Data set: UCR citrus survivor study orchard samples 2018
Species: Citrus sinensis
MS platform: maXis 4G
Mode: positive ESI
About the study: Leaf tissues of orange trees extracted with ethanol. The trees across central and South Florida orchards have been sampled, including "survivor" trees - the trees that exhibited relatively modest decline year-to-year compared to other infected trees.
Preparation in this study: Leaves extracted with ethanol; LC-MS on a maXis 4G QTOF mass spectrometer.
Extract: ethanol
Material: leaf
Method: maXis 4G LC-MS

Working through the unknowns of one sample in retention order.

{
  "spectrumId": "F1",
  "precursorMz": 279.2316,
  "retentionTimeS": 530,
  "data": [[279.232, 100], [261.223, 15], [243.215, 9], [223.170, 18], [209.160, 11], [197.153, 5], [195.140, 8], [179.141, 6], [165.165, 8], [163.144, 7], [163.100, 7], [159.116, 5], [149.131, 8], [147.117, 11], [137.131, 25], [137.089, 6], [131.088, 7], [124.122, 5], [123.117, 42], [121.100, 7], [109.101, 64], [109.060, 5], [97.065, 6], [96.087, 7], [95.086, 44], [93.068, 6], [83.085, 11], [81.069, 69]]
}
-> Probably FA 18:3, C18H30O2, as [M+H]+. Estimated probability 0.79.
Fragment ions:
279.232 = C18H31O2+ precursor
223.170 = C14H23O2+
197.153 = C12H21O2+
147.117 = C11H15+
123.117 = C9H15+
109.101 = C8H13+
97.065 = C6H9O+
95.086 = C7H11+
83.085 = C6H11+
81.069 = C6H9+

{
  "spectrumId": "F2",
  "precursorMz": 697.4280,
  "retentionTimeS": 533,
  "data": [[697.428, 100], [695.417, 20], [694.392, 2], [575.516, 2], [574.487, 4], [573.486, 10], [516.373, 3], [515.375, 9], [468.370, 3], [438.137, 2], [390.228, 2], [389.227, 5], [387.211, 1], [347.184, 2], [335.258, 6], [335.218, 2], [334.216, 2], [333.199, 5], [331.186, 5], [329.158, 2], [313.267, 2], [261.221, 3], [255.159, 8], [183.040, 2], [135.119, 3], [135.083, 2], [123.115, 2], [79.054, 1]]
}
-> Tentative composition C39H62NaO9+. This scan alone may not settle the call.

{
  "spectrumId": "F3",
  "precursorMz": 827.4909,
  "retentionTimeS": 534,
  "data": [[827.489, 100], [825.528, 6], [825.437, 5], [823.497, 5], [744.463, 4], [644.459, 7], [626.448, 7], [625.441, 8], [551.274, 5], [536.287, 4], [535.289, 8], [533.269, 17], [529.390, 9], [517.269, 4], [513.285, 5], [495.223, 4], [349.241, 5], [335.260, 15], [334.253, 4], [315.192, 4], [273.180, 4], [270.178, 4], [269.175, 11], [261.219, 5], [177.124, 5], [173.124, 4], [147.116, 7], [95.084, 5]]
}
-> Tentative composition C45H72NaO12+. This scan alone may not settle the call.

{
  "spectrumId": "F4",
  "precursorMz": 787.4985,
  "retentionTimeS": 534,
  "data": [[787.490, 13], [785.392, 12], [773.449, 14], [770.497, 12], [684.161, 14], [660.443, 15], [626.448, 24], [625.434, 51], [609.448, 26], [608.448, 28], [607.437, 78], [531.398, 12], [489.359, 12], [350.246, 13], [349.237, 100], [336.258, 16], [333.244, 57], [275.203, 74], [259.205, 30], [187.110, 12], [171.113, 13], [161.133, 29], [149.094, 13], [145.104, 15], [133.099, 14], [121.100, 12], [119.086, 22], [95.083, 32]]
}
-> Mass differences fit C6H12O6 to 607.437. By mass alone: 161.133 C12H17+, 119.086 C9H11+.

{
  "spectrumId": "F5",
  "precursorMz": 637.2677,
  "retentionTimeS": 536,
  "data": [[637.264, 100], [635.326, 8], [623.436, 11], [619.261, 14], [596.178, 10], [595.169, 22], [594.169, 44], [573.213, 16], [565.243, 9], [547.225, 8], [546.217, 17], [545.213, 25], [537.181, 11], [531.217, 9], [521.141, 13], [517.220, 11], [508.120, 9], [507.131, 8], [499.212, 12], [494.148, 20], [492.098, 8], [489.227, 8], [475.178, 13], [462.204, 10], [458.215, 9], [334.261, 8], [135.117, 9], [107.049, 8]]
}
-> Tentative composition C36H37N4O7+. This scan alone may not settle the call. Estimated probability 0.81.
Fragment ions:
637.264 = C36H37N4O7+ precursor
573.213 = C34H29N4O5+
565.243 = C33H33N4O5+
547.225 = C34H31N2O5+
546.217 = C34H30N2O5+•
545.213 = C30H31N3O7+•
537.181 = C35H25N2O4+
517.220 = C31H33O7+
507.131 = C28H19N4O6+
135.117 = C10H15+
107.049 = C7H7O+

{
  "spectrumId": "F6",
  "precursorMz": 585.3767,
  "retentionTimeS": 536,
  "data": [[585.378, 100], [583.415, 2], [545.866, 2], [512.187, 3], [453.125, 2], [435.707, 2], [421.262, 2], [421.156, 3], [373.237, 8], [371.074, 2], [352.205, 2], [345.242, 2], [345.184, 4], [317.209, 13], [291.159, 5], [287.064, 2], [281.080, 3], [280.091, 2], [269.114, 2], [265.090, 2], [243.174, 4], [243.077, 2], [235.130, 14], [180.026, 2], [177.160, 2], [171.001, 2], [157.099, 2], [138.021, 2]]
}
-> Tentative composition C33H54NaO7+. Estimated probability 0.60.
Fragment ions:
585.378 = C33H54NaO7+ precursor
345.242 = C22H33O3+
317.209 = C18H30NaO3+
291.159 = C17H23O4+
280.091 = C12H17NaO6+•
269.114 = C15H18NaO3+
243.174 = C17H23O+
235.130 = C12H20NaO3+

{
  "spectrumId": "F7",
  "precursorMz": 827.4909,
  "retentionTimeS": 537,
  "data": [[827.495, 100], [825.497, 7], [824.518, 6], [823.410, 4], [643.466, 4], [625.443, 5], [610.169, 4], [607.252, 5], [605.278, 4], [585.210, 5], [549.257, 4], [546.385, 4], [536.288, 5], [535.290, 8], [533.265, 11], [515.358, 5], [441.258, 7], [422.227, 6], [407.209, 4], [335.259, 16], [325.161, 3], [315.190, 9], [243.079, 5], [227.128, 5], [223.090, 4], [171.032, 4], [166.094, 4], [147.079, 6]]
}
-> Tentative composition C45H72NaO12+. This scan alone may not settle the call.

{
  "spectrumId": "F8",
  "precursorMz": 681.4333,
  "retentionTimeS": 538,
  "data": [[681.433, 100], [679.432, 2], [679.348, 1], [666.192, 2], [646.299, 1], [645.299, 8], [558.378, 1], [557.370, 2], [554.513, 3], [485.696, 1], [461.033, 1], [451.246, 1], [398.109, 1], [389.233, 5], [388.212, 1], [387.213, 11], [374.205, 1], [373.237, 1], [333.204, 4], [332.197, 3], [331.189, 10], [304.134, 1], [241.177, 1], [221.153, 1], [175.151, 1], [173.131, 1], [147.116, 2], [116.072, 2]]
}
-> Tentative composition C39H62NaO8+. Estimated probability 0.59.
Fragment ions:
681.433 = C39H62NaO8+ precursor
451.246 = C26H36NaO5+
389.233 = C23H33O5+
387.213 = C21H32NaO5+
374.205 = C20H31NaO5+•
333.204 = C18H30NaO4+
241.177 = C12H26NaO3+
221.153 = C14H21O2+

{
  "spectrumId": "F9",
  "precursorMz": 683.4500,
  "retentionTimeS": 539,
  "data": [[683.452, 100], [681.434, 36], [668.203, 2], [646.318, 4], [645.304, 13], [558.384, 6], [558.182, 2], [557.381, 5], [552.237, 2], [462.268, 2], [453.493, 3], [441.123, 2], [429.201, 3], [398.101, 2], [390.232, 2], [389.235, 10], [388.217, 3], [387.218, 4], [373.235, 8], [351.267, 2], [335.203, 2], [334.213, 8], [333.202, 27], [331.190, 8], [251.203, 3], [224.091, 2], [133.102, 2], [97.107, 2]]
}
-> Tentative composition C39H64NaO8+.

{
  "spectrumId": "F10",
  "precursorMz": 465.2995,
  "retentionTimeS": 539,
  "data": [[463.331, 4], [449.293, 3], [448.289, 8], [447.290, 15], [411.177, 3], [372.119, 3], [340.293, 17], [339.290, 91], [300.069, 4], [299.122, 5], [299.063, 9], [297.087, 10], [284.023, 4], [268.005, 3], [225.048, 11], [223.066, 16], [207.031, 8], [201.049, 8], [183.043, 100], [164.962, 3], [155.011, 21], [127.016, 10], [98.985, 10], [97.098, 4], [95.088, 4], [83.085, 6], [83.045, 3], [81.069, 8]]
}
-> Tentative composition C23H46O7P+. This scan alone may not settle the call. Estimated probability 0.74.
Fragment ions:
339.290 = C21H39O3+
183.043 = C5H12O5P+
155.011 = C3H8O5P+
127.016 = C2H8O4P+
83.085 = C6H11+
81.069 = C6H9+

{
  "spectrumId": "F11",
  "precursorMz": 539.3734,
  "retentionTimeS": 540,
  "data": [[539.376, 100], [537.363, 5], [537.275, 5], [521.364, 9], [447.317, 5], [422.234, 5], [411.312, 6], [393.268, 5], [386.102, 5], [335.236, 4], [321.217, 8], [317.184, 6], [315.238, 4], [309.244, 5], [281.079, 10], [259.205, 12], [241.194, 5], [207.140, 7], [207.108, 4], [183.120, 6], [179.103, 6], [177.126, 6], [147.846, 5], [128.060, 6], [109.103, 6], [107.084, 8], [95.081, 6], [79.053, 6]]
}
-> Tentative composition C34H51O5+. This scan alone may not settle the call.

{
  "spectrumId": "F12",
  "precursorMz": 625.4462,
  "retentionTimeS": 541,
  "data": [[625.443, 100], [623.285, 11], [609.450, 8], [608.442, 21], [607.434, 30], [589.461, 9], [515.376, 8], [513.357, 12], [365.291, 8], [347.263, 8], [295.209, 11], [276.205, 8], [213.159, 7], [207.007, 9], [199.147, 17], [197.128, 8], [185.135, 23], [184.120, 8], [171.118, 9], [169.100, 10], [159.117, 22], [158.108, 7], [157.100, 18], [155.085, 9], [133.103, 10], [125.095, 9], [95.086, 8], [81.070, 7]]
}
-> Tentative composition C39H61O6+.

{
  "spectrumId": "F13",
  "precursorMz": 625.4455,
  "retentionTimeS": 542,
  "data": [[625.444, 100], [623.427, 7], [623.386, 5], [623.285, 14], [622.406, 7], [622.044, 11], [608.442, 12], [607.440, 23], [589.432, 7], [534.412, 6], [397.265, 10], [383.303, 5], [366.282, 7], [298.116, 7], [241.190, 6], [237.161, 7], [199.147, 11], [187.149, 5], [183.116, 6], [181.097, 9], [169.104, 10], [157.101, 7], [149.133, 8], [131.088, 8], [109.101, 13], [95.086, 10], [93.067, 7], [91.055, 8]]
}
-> Tentative composition C39H61O6+. This scan alone may not settle the call.

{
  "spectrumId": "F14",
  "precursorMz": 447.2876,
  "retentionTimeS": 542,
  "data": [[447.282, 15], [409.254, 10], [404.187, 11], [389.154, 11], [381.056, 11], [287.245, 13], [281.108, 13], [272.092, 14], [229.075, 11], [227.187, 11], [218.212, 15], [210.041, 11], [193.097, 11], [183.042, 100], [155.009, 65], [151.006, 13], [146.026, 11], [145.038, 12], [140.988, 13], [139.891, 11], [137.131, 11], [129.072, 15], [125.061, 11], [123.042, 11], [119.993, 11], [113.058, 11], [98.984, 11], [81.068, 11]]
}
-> Tentative composition C25H39N2O5+. This scan alone may not settle the call.

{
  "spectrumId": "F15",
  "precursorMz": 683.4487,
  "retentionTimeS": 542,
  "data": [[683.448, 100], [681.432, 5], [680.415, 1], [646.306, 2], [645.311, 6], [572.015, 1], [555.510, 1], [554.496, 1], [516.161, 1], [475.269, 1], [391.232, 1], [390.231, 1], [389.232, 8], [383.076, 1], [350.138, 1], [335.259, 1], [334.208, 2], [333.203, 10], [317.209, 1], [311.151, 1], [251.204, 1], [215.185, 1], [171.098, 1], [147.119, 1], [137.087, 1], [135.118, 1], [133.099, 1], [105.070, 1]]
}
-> Tentative composition C39H64NaO8+. Estimated probability 0.83.
Fragment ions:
683.448 = C39H64NaO8+ precursor
391.232 = C19H35O8+
350.138 = C18H22O7+•
335.259 = C21H35O3+
333.203 = C18H30NaO4+
105.070 = C8H9+

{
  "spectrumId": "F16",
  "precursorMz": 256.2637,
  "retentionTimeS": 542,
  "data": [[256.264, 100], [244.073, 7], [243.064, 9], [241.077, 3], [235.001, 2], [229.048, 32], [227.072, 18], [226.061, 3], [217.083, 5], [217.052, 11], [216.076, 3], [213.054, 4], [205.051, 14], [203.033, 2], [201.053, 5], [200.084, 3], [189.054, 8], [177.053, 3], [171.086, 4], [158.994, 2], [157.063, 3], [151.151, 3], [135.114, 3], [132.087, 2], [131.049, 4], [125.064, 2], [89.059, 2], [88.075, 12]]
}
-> Tentative composition C16H34NO+. This spectrum alone may not be enough to confirm it.

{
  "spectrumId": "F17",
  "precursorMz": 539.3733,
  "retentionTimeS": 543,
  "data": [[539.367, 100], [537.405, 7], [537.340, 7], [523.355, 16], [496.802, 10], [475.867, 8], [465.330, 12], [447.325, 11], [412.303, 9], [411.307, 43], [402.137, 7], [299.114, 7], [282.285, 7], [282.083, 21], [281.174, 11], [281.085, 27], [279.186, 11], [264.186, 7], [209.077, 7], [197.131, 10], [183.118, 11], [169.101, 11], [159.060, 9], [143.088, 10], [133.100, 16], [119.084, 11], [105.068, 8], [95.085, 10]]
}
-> By mass alone: 169.101 C13H13+, 133.100 C10H13+, 95.085 C7H11+.

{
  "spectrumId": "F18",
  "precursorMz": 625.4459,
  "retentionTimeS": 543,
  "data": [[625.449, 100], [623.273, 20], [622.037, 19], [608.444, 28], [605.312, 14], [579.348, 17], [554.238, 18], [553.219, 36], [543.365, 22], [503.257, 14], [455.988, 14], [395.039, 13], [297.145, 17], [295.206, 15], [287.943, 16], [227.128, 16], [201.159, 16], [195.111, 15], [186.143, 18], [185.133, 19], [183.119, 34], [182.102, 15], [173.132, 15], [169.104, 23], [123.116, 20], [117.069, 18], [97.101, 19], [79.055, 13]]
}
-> Tentative composition C39H61O6+. This scan alone may not settle the call. Some main peaks are unassigned, so the spectrum may be mixed.

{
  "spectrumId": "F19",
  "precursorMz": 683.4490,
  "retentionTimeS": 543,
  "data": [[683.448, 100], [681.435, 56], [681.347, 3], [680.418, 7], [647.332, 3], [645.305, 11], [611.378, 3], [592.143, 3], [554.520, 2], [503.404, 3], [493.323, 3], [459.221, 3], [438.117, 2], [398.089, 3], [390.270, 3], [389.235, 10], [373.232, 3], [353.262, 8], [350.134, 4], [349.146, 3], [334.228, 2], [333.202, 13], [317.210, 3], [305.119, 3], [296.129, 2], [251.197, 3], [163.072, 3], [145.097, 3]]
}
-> Tentative composition C39H64NaO8+. This scan alone may not settle the call.
